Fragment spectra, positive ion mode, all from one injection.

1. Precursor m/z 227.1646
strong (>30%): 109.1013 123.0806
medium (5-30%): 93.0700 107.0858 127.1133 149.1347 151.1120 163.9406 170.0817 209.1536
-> Ion C13H23O3+, likely [M+H]+ of C13H22O3; structure open. (p = 0.87). RT 149 s.
Ranked candidates for C13H22O3 [M+H]+: 0.19 6,6-dimethyl-2,5,10-undecanetrione, CC(=O)CCCC(C)(C)C(=O)CCC(C)=O; 0.81 other
Peak assignments: 93.0700 C7H9+; 107.0858 C8H11+; 109.1013 C8H13+; 123.0806 C8H11O+; 151.1120 C10H15O+ (loss of C3H8O2); 209.1536 C13H21O2+ (loss of H2O)

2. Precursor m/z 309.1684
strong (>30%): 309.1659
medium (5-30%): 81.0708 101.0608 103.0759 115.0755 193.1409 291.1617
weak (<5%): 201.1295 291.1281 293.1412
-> Low-mass fragments fit 103.0759 C5H11O2+, 101.0608 C5H9O2+, 81.0708 C6H9+. RT 152 s.

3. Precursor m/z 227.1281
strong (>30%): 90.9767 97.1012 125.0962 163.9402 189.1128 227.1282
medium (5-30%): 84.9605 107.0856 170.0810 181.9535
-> The ion is C12H19O4+. RT 157 s.

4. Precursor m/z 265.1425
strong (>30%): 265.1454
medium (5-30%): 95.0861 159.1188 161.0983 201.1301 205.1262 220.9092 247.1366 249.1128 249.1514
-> Best ion formula, uncertain: C15H21O4+. RT 156 s.

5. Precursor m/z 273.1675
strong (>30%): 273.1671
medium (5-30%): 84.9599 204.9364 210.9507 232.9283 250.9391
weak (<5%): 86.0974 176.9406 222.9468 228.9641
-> Reads as inorganic or metal-containing ion. (p = 0.80). RT 150 s.

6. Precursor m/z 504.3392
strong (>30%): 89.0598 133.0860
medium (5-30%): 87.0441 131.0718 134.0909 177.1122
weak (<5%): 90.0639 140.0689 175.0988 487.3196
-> Tentatively CCOCCOCCOCCOCCOCCOCCOCCOCCOCCOCCO (C22H46O11, [M+NH4]+). Likely class: Organooxygen compounds. (p = 0.62). RT 154 s.
Ranked candidates for C22H46O11 [M+NH4]+: 0.62 CCOCCOCCOCCOCCOCCOCCOCCOCCOCCOCCO; 0.03 OCCOCCOCCOCCOCCCCOCCOCCOCCOCCOCCO; 0.35 other
Peak assignments: 87.0441 C4H7O2+; 89.0598 C4H9O2+; 133.0860 C6H13O3+; 177.1122 C8H17O4+

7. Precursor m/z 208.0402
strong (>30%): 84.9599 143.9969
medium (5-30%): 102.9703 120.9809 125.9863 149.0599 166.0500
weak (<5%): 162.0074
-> Probably not a sample metabolite as such: calcium adduct ion, CaC7H10N3O2+. (p = 0.80). RT 157 s.

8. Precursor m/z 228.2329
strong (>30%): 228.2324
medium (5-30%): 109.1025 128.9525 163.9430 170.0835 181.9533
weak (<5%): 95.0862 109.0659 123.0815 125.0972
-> Reads as inorganic or metal-containing ion. This scan alone may not settle the call. (p = 0.78). RT 154 s.

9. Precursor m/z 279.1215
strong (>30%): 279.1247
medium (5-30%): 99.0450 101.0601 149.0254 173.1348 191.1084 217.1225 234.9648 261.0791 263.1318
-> The ion is C15H19O5+. This scan alone may not settle the call. RT 154 s.

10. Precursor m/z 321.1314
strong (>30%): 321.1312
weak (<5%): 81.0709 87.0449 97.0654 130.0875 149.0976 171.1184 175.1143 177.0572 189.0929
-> Best ion formula, uncertain: C15H22NaO6+. RT 155 s.

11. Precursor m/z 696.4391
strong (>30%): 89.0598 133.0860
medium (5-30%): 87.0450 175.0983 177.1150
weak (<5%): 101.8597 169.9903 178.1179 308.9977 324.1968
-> [M+NH4]+ of C30H62O16, probably HO-PEG15-OH, OCCOCCOCCOCCOCCOCCOCCOCCOCCOCCOCCOCCOCCOCCOCCO. (p = 0.89). RT 155 s.
Ranked candidates for C30H62O16 [M+NH4]+: 0.89 HO-PEG15-OH, OCCOCCOCCOCCOCCOCCOCCOCCOCCOCCOCCOCCOCCOCCOCCO; 0.11 other
Peak assignments: 87.0450 C4H7O2+; 89.0598 C4H9O2+ from *CCOCCO; 133.0860 C6H13O3+ from *CCOCCOCCO; 177.1150 C11H15NO+•

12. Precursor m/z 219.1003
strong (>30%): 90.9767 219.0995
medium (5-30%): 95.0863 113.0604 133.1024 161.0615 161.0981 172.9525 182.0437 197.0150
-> Low-mass fragments fit 133.1024 C10H13+, 113.0604 C6H9O2+, 95.0863 C7H11+. RT 150 s.

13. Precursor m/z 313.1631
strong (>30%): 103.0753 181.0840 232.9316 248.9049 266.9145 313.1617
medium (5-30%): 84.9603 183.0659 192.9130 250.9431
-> Best ion formula, uncertain: C14H26NaO6+. This scan alone may not settle the call. Much of the strong signal is not assigned to this ion. RT 153 s.

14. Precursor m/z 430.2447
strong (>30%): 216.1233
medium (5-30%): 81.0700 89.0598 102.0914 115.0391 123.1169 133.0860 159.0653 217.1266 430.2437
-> [M+H]+ of C21H35NO8, probably COC(=O)CCC(=O)OCCN1C(C)(C)CC(OC(=O)CCC(=O)OC)CC1(C)C. Likely class: Carboxylic acids and derivatives. (p = 0.78). RT 155 s.
Ranked candidates for C21H35NO8 [M+H]+: 0.78 COC(=O)CCC(=O)OCCN1C(C)(C)CC(OC(=O)CCC(=O)OC)CC1(C)C; 0.22 other
Peak assignments: 81.0700 C6H9+; 89.0598 C4H9O2+ from *CCC(=O)OC; 102.0914 C5H12NO+; 115.0391 C5H7O3+ from *C(=O)CCC(=O)OC; 123.1169 C9H15+; 133.0860 C6H13O3+; 159.0653 C7H11O4+ from *CCOC(=O)CCC(=O)OC; 216.1233 C10H18NO4+; 430.2437 C21H36NO8+ precursor

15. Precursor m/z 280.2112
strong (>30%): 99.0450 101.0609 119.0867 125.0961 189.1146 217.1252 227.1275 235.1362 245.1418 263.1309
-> Low-mass fragments fit 119.0867 C9H11+. RT 157 s.

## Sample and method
Species: Zea mays with Bacillus subtilis
MS platform: Q-Exactive
Preparation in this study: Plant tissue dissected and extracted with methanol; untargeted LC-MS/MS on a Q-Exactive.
Extract: methanol
Treatment: Bacillus subtilis inoculation
Material: corn plant tissue
Data set: Corn-Bacillus Interaction V
